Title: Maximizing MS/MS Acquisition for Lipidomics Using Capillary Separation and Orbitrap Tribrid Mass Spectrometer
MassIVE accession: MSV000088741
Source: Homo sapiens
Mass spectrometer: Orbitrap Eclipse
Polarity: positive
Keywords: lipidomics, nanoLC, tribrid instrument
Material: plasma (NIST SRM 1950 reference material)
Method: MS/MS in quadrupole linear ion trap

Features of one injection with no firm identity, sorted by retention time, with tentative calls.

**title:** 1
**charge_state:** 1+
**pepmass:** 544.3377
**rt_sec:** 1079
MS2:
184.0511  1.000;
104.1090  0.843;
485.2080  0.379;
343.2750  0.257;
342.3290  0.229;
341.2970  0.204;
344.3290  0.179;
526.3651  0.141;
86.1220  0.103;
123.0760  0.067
Tentatively the lipid LPC 18:1 (C26H52NO7P, [M+Na]+).

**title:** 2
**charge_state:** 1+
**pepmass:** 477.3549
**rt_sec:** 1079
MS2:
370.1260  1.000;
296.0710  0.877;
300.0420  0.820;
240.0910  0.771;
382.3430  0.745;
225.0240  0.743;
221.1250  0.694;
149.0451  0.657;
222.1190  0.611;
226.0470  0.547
No annotation.

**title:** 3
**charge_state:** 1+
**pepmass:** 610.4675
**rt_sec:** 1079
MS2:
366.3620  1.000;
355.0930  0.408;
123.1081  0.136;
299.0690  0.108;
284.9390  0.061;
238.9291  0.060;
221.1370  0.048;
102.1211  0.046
Ion formula probably C35H64NO7+. Much of the strong signal is not assigned to this ion.
